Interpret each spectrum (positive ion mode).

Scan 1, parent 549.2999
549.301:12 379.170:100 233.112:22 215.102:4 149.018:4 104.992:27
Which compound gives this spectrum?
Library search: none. Ranked ion formulas (unconfirmed): C29H45N2O6S+ 0.14. tR 5.5 min.

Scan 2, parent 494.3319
189.148:11[C10H21O3+] 171.138:77[C10H19O2+] 153.127:100[C10H17O+] 143.107:75[C8H15O2+] 135.117:48[C10H15+] 125.096:97[C8H13O+] 107.085:13[C8H11+] 97.101:44[C7H13+] 85.029:40[C4H5O2+] 83.086:16[C6H11+]
What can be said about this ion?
Ion C24H48NO9+, likely [M+NH4]+ of C24H44O9; structure open. (p = 1.00). tR 5.0 min.
Chance of each structure for C24H44O9 [M+NH4]+: 0.20 CCCCCCCC(CC(=O)O)OC(=O)CC(CCCCC)OC1OC(C)C(O)C(O)C1O; 0.04 CCCCCCCC(CC(=O)OC(CCCCC)CC(=O)O)OC1OC(C)C(O)C(O)C1O (in silico); 0.76 other

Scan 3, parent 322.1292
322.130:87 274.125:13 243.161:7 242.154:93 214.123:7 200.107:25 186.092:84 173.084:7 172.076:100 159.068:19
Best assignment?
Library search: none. Ranked ion formulas (unconfirmed): C16H20NO6+ 0.73; C17H24NOS2+ 0.13. Under C16H20NO6+: fragments: 214.123 C14H16NO+, 200.107 C13H14NO+, 186.092 C12H12NO+, 172.076 C11H10NO+. tR 4.4 min.

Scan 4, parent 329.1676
329.168:27[C19H25N2OS+ (precursor)] 311.205:8 302.157:40[C18H24NOS+ (HCN lost)] 293.193:8 270.185:100[C18H24NO+ (CHNS lost)] 167.089:4[C10H15S+] 160.076:4[C10H10NO+] 159.068:6 111.026:5[C6H7S+] 87.026:6[C4H7S+]
What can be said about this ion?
Ion C19H25N2OS+, likely [M+H]+ of C19H24N2OS; structure open. Likely class: Quinolines and derivatives. (p = 0.90). tR 4.5 min.

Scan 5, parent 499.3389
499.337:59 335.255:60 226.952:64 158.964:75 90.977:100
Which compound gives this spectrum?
Tentative composition C29H48NaO5+. This ion alone may not settle the call. Some main peaks are unassigned, so the spectrum may be mixed. tR 6.9 min.

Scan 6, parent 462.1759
315.086:100[C17H15O6+] 297.076:14[C17H13O5+] 205.050:18[C11H9O4+] 181.049:6[C9H9O4+] 165.055:5[C9H9O3+] 163.039:7[C9H7O3+] 147.044:5[C9H7O2+] 135.044:5[C8H7O2+] 123.044:18[C7H7O2+] 116.071:6[C5H10NO2+]
Best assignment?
Tentative composition C23H28NO9+. (p = 0.80). tR 2.0 min.

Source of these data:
Organism or sample type: Homo sapiens
Acquired on: Q Exactive
Run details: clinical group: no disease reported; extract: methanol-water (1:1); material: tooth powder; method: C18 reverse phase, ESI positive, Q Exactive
Project: phase2 1000 teeth
Accession: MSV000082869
